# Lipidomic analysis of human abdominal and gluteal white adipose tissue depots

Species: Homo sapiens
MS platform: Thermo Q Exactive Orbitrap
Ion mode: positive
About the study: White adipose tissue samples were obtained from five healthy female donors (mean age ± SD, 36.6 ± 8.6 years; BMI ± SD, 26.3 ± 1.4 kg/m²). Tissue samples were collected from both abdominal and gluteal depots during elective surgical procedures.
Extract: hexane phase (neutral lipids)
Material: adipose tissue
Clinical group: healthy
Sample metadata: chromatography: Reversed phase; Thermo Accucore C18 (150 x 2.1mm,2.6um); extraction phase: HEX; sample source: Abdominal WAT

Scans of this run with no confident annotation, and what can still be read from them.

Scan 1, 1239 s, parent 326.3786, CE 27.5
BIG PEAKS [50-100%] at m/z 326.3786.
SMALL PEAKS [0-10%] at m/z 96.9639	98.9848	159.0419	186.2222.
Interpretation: Tentative composition C22H48N+.

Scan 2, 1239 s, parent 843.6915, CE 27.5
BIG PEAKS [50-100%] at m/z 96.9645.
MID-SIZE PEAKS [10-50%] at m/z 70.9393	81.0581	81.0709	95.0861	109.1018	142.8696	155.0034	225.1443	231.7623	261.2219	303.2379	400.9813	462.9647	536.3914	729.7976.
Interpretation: Small ions: 109.1018 C8H13+, 95.0861 C7H11+, 81.0709 C6H9+. No formula scored well. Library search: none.

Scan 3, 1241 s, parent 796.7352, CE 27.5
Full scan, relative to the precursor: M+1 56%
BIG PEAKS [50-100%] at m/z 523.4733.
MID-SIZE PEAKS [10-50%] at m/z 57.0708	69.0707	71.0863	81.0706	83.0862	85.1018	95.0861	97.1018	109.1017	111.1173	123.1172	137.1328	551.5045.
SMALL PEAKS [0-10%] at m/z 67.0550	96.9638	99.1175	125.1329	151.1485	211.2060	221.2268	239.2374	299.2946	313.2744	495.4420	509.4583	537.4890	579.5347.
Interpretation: Small ions: 137.1328 C10H17+, 111.1173 C8H15+, 109.1017 C8H13+, 97.1018 C7H13+, 95.0861 C7H11+, 85.1018 C6H13+, 83.0862 C6H11+, 81.0706 C6H9+, 71.0863 C5H11+, 69.0707 C5H9+, 67.0550 C5H7+, 57.0708 C4H9+. No formula scored well. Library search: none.

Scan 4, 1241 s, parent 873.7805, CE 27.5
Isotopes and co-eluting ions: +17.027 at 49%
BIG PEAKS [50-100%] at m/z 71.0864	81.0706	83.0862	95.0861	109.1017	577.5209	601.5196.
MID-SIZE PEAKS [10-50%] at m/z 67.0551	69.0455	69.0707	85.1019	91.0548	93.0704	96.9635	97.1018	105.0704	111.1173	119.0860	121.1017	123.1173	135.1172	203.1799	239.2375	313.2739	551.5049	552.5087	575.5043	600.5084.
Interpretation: Small ions: 119.0860 C9H11+, 111.1173 C8H15+, 109.1017 C8H13+, 105.0704 C8H9+, 97.1018 C7H13+, 95.0861 C7H11+, 93.0704 C7H9+, 91.0548 C7H7+, 85.1019 C6H13+, 83.0862 C6H11+, 81.0706 C6H9+, 71.0864 C5H11+, 69.0707 C5H9+, 69.0455 C3H5N2+, 67.0551 C5H7+. Possible markers: 91.0548 (benzyl or tropylium). No formula scored well. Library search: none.

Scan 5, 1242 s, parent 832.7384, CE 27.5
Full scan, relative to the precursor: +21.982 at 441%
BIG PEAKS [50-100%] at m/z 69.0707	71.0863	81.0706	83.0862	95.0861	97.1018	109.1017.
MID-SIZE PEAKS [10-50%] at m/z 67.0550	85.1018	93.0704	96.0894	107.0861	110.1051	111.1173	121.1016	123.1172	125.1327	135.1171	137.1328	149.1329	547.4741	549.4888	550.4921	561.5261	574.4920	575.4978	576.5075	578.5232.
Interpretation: Tentative composition C52H98NO6+.
Peak formulas, by exact mass: 561.5261: C37H69O3+; 549.4888: C35H65O4+; 547.4741: C35H63O4+; 149.1329: C11H17+; 137.1328: C10H17+; 125.1327: C9H17+; 111.1173: C8H15+; 109.1017: C8H13+; 107.0861: C8H11+; 97.1018: C7H13+; 95.0861: C7H11+; 93.0704: C7H9+; 85.1018: C6H13+; 83.0862: C6H11+; 81.0706: C6H9+; 71.0863: C5H11+; 69.0707: C5H9+; 67.0550: C5H7+

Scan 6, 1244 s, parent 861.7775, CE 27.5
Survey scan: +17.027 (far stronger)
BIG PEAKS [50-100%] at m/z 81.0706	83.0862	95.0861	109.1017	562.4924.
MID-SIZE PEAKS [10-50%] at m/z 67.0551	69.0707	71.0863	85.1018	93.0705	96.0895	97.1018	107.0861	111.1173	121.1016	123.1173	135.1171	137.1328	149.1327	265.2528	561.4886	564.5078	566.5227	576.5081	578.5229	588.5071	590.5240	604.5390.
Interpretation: Tentative composition C54H102NO6+.

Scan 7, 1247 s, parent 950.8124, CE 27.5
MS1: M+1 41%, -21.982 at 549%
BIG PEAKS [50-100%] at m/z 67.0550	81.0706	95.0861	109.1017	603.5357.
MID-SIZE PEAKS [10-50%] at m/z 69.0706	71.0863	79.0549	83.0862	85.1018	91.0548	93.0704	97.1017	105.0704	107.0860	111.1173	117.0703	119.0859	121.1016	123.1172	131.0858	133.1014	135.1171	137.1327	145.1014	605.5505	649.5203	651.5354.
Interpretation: Tentative composition C59H109NNaO6+. Another ion of the same compound would help confirm this. (p = 0.76).
Peak formulas, by exact mass: 651.5354: C41H72NaO4+; 649.5203: C41H70NaO4+; 605.5505: C37H74NaO4+; 145.1014: C11H13+; 137.1327: C10H17+; 133.1014: C10H13+; 131.0858: C10H11+; 119.0859: C9H11+; 117.0703: C9H9+; 111.1173: C8H15+; 109.1017: C8H13+; 107.0860: C8H11+; 105.0704: C8H9+; 97.1017: C7H13+; 95.0861: C7H11+; 93.0704: C7H9+; 91.0548: C7H7+; 85.1018: C6H13+; 83.0862: C6H11+; 81.0706: C6H9+; 79.0549: C6H7+; 71.0863: C5H11+; 69.0706: C5H9+; 67.0550: C5H7+

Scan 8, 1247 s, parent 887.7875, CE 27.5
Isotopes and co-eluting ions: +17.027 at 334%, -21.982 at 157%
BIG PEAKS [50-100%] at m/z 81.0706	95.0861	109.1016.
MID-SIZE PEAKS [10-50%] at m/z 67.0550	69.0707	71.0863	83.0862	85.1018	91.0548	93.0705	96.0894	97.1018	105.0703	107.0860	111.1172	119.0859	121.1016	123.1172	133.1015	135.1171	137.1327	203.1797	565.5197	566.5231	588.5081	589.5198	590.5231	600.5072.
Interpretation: Tentative composition C56H104NO6+.

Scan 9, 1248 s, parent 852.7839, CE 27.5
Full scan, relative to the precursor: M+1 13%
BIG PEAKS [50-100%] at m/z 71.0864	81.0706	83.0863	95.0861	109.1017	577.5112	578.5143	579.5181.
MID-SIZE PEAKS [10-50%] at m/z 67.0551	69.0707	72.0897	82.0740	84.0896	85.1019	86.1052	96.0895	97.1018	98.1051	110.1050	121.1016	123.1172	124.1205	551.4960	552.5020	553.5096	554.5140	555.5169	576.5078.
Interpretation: Small ions: 109.1017 C8H13+, 97.1018 C7H13+, 95.0861 C7H11+, 85.1019 C6H13+, 83.0863 C6H11+, 81.0706 C6H9+, 71.0864 C5H11+, 69.0707 C5H9+, 67.0551 C5H7+. No formula scored well. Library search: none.

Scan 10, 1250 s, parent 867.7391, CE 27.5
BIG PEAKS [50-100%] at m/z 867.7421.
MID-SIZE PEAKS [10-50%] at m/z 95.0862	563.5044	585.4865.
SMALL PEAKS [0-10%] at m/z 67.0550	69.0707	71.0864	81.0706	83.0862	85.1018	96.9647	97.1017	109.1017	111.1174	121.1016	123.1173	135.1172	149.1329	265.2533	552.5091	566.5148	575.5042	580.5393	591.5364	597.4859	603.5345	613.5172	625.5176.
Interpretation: Tentative composition C54H100NaO6+.
Peak formulas, by exact mass: 867.7421: precursor; 625.5176: C39H70NaO4+; 603.5345: C37H72NaO4+; 585.4865: C36H66NaO4+; 265.2533: C18H33O+; 149.1329: C11H17+; 111.1174: C8H15+; 109.1017: C8H13+; 97.1017: C7H13+; 95.0862: C7H11+; 85.1018: C6H13+; 83.0862: C6H11+; 81.0706: C6H9+; 71.0864: C5H11+; 69.0707: C5H9+; 67.0550: C5H7+

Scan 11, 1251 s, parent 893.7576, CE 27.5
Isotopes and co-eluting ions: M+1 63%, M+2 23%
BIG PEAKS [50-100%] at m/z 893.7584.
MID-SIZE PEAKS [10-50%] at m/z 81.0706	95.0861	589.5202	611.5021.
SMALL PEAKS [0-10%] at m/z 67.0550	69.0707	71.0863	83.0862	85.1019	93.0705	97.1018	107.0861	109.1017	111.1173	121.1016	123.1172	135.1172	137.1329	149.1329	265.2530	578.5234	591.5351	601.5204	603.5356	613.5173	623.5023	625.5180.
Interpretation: C56H102NaO6+; most likely C56H102O6 as [M+Na]+. No structure assigned. Class: Glycerolipids. (p = 0.80).
Peak formulas, by exact mass: 893.7584: precursor; 625.5180: C39H70NaO4+; 623.5023: C39H68NaO4+; 611.5021: C38H68NaO4+; 591.5351: C36H72NaO4+; 265.2530: C18H33O+; 149.1329: C11H17+; 137.1329: C10H17+; 111.1173: C8H15+; 109.1017: C8H13+; 107.0861: C8H11+; 97.1018: C7H13+; 95.0861: C7H11+; 93.0705: C7H9+; 85.1019: C6H13+; 83.0862: C6H11+; 81.0706: C6H9+; 71.0863: C5H11+; 69.0707: C5H9+; 67.0550: C5H7+

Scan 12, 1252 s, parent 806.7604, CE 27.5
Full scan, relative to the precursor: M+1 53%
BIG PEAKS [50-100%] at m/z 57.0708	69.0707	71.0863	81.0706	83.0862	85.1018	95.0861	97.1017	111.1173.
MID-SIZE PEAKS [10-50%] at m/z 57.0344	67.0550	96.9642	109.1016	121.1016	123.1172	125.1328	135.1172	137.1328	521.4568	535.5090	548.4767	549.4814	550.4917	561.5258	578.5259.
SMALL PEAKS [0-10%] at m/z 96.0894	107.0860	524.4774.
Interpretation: C51H100NO5+; most likely C51H96O5 as [M+NH4]+. No structure assigned. Class: Glycerolipids. (p = 0.89).
Peak formulas, by exact mass: 561.5258: C37H69O3+; 137.1328: C10H17+; 125.1328: C9H17+; 111.1173: C8H15+; 109.1016: C8H13+; 107.0860: C8H11+; 97.1017: C7H13+; 95.0861: C7H11+; 85.1018: C6H13+; 83.0862: C6H11+; 81.0706: C6H9+; 71.0863: C5H11+; 69.0707: C5H9+; 67.0550: C5H7+; 57.0708: C4H9+; 57.0344: C3H5O+

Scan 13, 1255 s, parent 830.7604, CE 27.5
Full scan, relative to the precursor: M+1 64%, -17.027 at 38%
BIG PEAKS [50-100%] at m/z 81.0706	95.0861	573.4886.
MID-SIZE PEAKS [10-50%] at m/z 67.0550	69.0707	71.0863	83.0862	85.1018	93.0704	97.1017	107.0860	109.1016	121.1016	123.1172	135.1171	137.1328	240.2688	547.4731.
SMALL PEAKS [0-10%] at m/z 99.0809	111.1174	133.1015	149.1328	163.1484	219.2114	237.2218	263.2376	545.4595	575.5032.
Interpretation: Tentative composition C53H100NO5+.
Peak formulas, by exact mass: 573.4886: C37H65O4+; 547.4731: C35H63O4+; 545.4595: C35H61O4+; 263.2376: C18H31O+; 237.2218: C16H29O+; 219.2114: C16H27+; 163.1484: C12H19+; 149.1328: C11H17+; 137.1328: C10H17+; 133.1015: C10H13+; 111.1174: C8H15+; 109.1016: C8H13+; 107.0860: C8H11+; 99.0809: C6H11O+; 97.1017: C7H13+; 95.0861: C7H11+; 93.0704: C7H9+; 85.1018: C6H13+; 83.0862: C6H11+; 81.0706: C6H9+; 71.0863: C5H11+; 69.0707: C5H9+; 67.0550: C5H7+

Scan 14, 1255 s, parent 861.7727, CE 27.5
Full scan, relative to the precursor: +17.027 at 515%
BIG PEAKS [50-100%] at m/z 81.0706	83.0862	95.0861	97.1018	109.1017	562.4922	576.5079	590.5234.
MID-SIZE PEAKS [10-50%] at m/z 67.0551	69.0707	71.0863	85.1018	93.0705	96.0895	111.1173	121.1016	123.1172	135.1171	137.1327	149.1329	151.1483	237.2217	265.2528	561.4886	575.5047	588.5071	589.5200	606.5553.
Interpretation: Tentative composition C54H102NO6+.

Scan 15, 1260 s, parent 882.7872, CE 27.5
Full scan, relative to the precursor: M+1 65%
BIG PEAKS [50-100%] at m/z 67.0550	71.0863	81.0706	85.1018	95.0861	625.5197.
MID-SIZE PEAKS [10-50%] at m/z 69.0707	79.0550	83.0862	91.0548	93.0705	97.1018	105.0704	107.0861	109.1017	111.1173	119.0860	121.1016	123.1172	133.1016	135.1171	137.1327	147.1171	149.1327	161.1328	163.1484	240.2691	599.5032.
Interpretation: Small ions: 163.1484 C12H19+, 161.1328 C12H17+, 149.1327 C11H17+, 147.1171 C11H15+, 137.1327 C10H17+, 133.1016 C10H13+, 119.0860 C9H11+, 111.1173 C8H15+, 109.1017 C8H13+, 107.0861 C8H11+, 105.0704 C8H9+, 97.1018 C7H13+, 95.0861 C7H11+, 93.0705 C7H9+, 91.0548 C7H7+, 85.1018 C6H13+, 83.0862 C6H11+, 81.0706 C6H9+, 79.0550 C6H7+, 71.0863 C5H11+, 69.0707 C5H9+, 67.0550 C5H7+. Possible markers: 91.0548 (benzyl or tropylium). No formula scored well. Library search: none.

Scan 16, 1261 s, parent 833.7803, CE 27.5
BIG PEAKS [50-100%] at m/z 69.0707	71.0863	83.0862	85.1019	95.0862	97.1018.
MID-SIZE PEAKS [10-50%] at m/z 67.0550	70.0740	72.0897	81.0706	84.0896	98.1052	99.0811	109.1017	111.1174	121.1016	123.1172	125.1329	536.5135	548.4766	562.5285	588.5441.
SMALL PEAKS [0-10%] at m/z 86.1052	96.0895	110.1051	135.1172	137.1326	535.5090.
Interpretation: Tentative composition C53H102NO5+.

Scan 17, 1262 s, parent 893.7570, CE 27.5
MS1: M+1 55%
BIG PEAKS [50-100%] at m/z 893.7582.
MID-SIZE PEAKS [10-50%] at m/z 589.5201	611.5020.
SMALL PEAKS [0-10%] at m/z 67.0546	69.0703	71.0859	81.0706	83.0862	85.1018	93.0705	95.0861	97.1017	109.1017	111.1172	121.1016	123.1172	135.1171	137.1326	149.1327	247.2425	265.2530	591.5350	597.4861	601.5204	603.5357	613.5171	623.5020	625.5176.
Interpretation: C56H102NaO6+; most likely C56H102O6 as [M+Na]+. No structure assigned. Class: Glycerolipids. (p = 0.80).
Peak formulas, by exact mass: 893.7582: precursor; 625.5176: C39H70NaO4+; 623.5020: C39H68NaO4+; 611.5020: C38H68NaO4+; 597.4861: C37H66NaO4+; 591.5350: C36H72NaO4+; 265.2530: C18H33O+; 247.2425: C18H31+; 149.1327: C11H17+; 137.1326: C10H17+; 111.1172: C8H15+; 109.1017: C8H13+; 97.1017: C7H13+; 95.0861: C7H11+; 93.0705: C7H9+; 85.1018: C6H13+; 83.0862: C6H11+; 81.0706: C6H9+; 71.0859: C5H11+; 69.0703: C5H9+; 67.0546: C5H7+

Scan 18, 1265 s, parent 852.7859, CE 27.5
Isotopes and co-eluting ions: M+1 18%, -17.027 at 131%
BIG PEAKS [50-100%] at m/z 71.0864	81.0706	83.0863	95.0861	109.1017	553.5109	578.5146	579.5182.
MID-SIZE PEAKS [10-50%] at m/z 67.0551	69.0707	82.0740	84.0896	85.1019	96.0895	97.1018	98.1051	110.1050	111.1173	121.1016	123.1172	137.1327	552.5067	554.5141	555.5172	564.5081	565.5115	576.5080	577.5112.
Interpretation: Small ions: 137.1327 C10H17+, 111.1173 C8H15+, 109.1017 C8H13+, 97.1018 C7H13+, 95.0861 C7H11+, 85.1019 C6H13+, 83.0863 C6H11+, 81.0706 C6H9+, 71.0864 C5H11+, 69.0707 C5H9+, 67.0551 C5H7+. No formula scored well. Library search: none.

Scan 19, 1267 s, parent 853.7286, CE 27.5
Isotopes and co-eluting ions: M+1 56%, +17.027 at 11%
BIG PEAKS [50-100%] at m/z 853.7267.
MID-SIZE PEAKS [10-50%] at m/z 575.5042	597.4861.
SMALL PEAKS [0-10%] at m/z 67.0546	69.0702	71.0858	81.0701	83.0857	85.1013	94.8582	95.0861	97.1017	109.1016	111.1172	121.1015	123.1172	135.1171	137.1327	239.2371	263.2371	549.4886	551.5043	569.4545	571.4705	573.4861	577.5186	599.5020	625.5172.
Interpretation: Tentative composition C53H98NaO6+.
Peak formulas, by exact mass: 853.7267: precursor; 599.5020: C37H68NaO4+; 597.4861: C37H66NaO4+; 577.5186: C35H70NaO4+; 573.4861: C35H66NaO4+; 571.4705: C35H64NaO4+; 137.1327: C10H17+; 111.1172: C8H15+; 109.1016: C8H13+; 97.1017: C7H13+; 95.0861: C7H11+; 85.1013: C6H13+; 83.0857: C6H11+; 81.0701: C6H9+; 71.0858: C5H11+; 69.0702: C5H9+; 67.0546: C5H7+
